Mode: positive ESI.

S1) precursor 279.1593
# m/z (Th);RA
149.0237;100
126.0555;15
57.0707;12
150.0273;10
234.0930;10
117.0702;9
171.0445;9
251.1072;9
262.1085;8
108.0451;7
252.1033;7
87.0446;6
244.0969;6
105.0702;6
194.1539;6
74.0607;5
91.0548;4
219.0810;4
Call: C16H23O4+; most likely C16H22O4 as [M+H]+. No structure assigned. Likely class: Benzene and substituted derivatives. (p = 0.81). Retention time: 580 s.
Peak formulas, by exact mass: 57.0707 = C4H9+ | 87.0446 = C4H7O2+ | 91.0548 = C7H7+ | 105.0702 = C8H9+ | 117.0702 = C9H9+ | 149.0237 = C8H5O3+
Possible structures for C16H22O4 [M+H]+ (probability): Dibutyl phthalate, CCCCOC(=O)c1ccccc1C(=O)OCCCC (25%) | Diisobutyl phthalate, CC(C)COC(=O)c1ccccc1C(=O)OCC(C)C (10%) | Butyl isobutyl phthalate, CCCCOC(=O)c1ccccc1C(=O)OCC(C)C (4%) | none of these (61%)

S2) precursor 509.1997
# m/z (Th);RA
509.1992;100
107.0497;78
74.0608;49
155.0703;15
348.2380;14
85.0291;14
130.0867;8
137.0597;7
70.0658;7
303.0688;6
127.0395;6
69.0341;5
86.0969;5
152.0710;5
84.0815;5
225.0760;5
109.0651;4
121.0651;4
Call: By mass alone: 152.0710 C8H10NO2+, 130.0867 C6H12NO2+, 127.0395 C6H7O3+, 121.0651 C8H9O+, 109.0651 C7H9O+, 107.0497 C7H7O+, 86.0969 C5H12N+, 85.0291 C4H5O2+, 84.0815 C5H10N+, 74.0608 C3H8NO+, 70.0658 C4H8N+, 69.0341 C4H5O+. Retention time: 580 s.

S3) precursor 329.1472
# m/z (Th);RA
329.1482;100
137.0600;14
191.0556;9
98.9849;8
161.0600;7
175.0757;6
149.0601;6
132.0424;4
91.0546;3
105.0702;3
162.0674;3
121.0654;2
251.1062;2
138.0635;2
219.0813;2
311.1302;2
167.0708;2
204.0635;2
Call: C16H22N2NaO4+; most likely C16H22N2O4 as [M+Na]+. No structure assigned. This ion alone may not settle the call. (p = 0.87). Retention time: 581 s.
Peak formulas, by exact mass: 91.0546 = C7H7+ | 105.0702 = C8H9+ | 121.0654 = C8H9O+ | 132.0424 = C6H7NNaO+ | 137.0600 = C8H9O2+ | 149.0601 = C9H9O2+ | 161.0600 = C10H9O2+ | 162.0674 = C10H10O2+• | 167.0708 = C9H11O3+ | 175.0757 = C11H11O2+ | 191.0556 = C8H10NNaO3+• | 204.0635 = C9H11NNaO3+ | 251.1062 = C15H16NaO2+ (CH6N2O2 lost) | 329.1482 = precursor

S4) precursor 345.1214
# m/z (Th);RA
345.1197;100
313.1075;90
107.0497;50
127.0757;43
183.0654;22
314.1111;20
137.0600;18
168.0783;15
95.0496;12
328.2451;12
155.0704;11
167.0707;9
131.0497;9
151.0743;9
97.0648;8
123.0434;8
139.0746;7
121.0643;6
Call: By mass alone: 127.0757 C7H11O2+, 107.0497 C7H7O+, 97.0648 C6H9O+, 95.0496 C6H7O+. Retention time: 582 s.

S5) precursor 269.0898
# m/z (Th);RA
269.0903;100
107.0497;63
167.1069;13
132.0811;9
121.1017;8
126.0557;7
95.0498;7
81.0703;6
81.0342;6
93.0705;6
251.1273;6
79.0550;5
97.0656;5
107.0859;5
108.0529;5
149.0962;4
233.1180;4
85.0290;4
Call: Best ion formula, uncertain: C13H14N2NaO3+. This ion alone may not settle the call. (p = 0.75). Retention time: 582 s.
Peak formulas, by exact mass: 79.0550 = C6H7+ | 81.0342 = C5H5O+ | 81.0703 = C6H9+ | 85.0290 = C4H5O2+ | 93.0705 = C7H9+ | 95.0498 = C6H7O+ | 97.0656 = C6H9O+ | 107.0497 = C7H7O+ | 107.0859 = C8H11+ | 121.1017 = C9H13+ | 126.0557 = C6H8NO2+ | 132.0811 = C9H10N+ | 149.0962 = C10H13O+ | 269.0903 = precursor

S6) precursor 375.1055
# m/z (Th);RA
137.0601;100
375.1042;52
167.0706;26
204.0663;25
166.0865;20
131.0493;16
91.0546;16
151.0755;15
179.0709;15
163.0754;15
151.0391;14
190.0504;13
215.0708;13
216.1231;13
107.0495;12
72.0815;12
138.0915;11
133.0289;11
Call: By mass alone: 151.0391 C8H7O3+, 138.0915 C8H12NO+, 131.0493 C9H7O+, 107.0495 C7H7O+, 91.0546 C7H7+, 72.0815 C4H10N+. Commonly read as 91.0546 (benzyl or tropylium), though other structures fit. Retention time: 582 s.

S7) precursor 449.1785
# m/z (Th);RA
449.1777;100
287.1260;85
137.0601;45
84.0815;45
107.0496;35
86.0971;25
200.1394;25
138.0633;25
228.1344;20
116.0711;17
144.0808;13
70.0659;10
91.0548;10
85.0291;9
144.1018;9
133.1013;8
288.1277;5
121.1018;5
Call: Losses from the precursor: C6H10O5 to 287.1260. By mass alone: 133.1013 C10H13+, 121.1018 C9H13+, 116.0711 C5H10NO2+, 107.0496 C7H7O+, 91.0548 C7H7+, 86.0971 C5H12N+, 85.0291 C4H5O2+, 84.0815 C5H10N+, 70.0659 C4H8N+. Commonly read as 86.0971 (leucine or isoleucine immonium), 84.0815 (lysine or pipecolate immonium), though other structures fit. Retention time: 583 s.

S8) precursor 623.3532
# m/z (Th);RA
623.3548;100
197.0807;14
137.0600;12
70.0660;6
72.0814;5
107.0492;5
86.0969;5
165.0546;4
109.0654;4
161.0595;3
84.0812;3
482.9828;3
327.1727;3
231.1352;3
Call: C28H52KN6O7+; most likely C28H52N6O7 as [M+K]+. No structure assigned. Likely class: Carboxylic acids and derivatives. This ion alone may not settle the call. (p = 0.86). Retention time: 583 s.
Peak formulas, by exact mass: 70.0660 = C4H8N+ | 72.0814 = C4H10N+ | 84.0812 = C5H10N+ | 86.0969 = C5H12N+ | 107.0492 = C7H7O+ | 109.0654 = C7H9O+ | 137.0600 = C8H9O2+ | 161.0595 = C10H9O2+ | 231.1352 = C10H19N2O4+ | 623.3548 = precursor

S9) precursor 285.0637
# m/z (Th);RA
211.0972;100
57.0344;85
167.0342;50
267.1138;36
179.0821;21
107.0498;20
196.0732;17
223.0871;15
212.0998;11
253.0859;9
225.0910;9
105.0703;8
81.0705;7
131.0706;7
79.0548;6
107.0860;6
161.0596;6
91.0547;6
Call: The ion is C13H14KN2O3+. This ion alone may not settle the call. Retention time: 583 s.

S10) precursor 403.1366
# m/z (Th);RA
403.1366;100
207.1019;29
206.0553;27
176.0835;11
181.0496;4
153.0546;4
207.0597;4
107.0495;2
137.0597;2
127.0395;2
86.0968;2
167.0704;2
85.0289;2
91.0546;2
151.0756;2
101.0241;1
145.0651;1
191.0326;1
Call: [M+Na]+ of C19H24O8; best candidate, uncertain: COc1cc(C(O)C(CO)Oc2c(OC)cc(CO)cc2OC)ccc1O. A better scan would help confirm this. (p = 0.50). Retention time: 584 s.
Peak formulas, by exact mass: 85.0289 = C4H5O2+ | 91.0546 = C7H7+ | 101.0241 = C4H5O3+ | 107.0495 = C7H7O+ | 127.0395 = C6H7O3+ | 137.0597 = C8H9O2+ | 145.0651 = C10H9O+ | 151.0756 = C9H11O2+ | 153.0546 = C8H9O3+ | 167.0704 = C9H11O3+ | 176.0835 = C11H12O2+• | 181.0496 = C9H9O4+ | 191.0326 = C8H8NaO4+ | 206.0553 = C9H11NaO4+• | 207.1019 = C12H15O3+ | 403.1366 = precursor
Possible structures for C19H24O8 [M+Na]+ (probability): COc1cc(C(O)C(CO)Oc2c(OC)cc(CO)cc2OC)ccc1O (50%) | none of these (50%)

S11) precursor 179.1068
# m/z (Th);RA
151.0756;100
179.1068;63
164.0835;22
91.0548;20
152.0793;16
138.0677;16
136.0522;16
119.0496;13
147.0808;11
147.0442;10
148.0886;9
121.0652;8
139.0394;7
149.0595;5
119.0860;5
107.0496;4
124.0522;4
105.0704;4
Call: C11H15O2+; most likely C11H14O2 as [M+H]+. No structure assigned. (p = 0.74). Retention time: 584 s.
Peak formulas, by exact mass: 91.0548 = C7H7+ (C4H8O2 lost) | 105.0704 = C8H9+ (C3H6O2 lost) | 107.0496 = C7H7O+ (C4H8O lost) | 119.0496 = C8H7O+ (C3H8O lost) | 119.0860 = C9H11+ (C2H4O2 lost) | 121.0652 = C8H9O+ (C3H6O lost) | 136.0522 = C8H8O2+• | 138.0677 = C8H10O2+• | 147.0808 = C10H11O+ (CH4O lost) | 149.0595 = C9H9O2+ (C2H6 lost) | 151.0756 = C9H11O2+ (C2H4 lost) | 164.0835 = C10H12O2+• | 179.1068 = precursor
Possible structures for C11H14O2 [M+H]+ (probability): Methyl isoeugenol, CC=Cc1ccc(OC)c(OC)c1 (28%) | none of these (72%)

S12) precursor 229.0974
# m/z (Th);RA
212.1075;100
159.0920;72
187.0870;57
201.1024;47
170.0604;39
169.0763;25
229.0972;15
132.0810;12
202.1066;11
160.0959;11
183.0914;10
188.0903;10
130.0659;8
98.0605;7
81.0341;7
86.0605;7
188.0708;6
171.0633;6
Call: The ion is C13H13N2O2+. (p = 1.00). Retention time: 585 s.
Peak formulas, by exact mass: 81.0341 = C5H5O+ | 86.0605 = C4H8NO+ | 98.0605 = C5H8NO+ | 130.0659 = C9H8N+ (C4H5NO2 lost) | 132.0810 = C9H10N+ (C4H3NO2 lost) | 159.0920 = C10H11N2+ (C3H2O2 lost) | 169.0763 = C11H9N2+ (C2H4O2 lost) | 170.0604 = C11H8NO+ (C2H5NO lost) | 187.0870 = C11H11N2O+ (C2H2O lost) | 188.0708 = C11H10NO2+ (C2H3N lost) | 201.1024 = C12H13N2O+ (CO lost) | 229.0972 = precursor
Possible structures for C13H14N2O3 [M+H-H2O]+ (probability): N-Acetyltryptophan, CC(=O)NC(Cc1c[nH]c2ccccc12)C(=O)O (24%) | none of these (76%)

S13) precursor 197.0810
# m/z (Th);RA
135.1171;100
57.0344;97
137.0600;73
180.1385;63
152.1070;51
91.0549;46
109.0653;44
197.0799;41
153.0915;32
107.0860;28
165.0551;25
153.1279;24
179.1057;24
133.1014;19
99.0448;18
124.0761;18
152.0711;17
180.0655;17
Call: The ion is C10H13O4+. (p = 1.00). Retention time: 585 s.
Peak formulas, by exact mass: 57.0344 = C3H5O+ | 91.0549 = C7H7+ | 99.0448 = C5H7O2+ (C5H6O2 lost) | 107.0860 = C8H11+ (C2H2O4 lost) | 109.0653 = C7H9O+ (C3H4O3 lost) | 137.0600 = C8H9O2+ (C2H4O2 lost) | 153.0915 = C9H13O2+ (CO2 lost) | 165.0551 = C9H9O3+ (CH4O lost) | 197.0799 = precursor

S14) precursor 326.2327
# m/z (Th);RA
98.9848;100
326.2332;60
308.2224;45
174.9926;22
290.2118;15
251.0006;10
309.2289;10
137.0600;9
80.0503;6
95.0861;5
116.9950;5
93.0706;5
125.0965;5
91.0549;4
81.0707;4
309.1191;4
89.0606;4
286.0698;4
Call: C18H32NO4+; most likely C18H31NO4 as [M+H]+. No structure assigned. Some main peaks are unassigned, so the spectrum may be mixed. Retention time: 586 s.

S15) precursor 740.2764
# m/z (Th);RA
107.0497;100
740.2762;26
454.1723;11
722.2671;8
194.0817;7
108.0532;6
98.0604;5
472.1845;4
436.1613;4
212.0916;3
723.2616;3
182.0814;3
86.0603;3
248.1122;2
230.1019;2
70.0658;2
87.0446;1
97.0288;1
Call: Best ion formula, uncertain: C34H46NO17+. (p = 0.65). Retention time: 586 s.
Peak formulas, by exact mass: 98.0604 = C5H8NO+ | 107.0497 = C7H7O+ | 194.0817 = C10H12NO3+ | 436.1613 = C21H26NO9+ | 454.1723 = C21H28NO10+ | 472.1845 = C21H30NO11+ | 722.2671 = C34H44NO16+ (H2O lost) | 740.2762 = precursor

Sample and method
Sample origin: Cyrtopodium glutiniferum
Mass spectrometer: Q Exactive Plus
Preparation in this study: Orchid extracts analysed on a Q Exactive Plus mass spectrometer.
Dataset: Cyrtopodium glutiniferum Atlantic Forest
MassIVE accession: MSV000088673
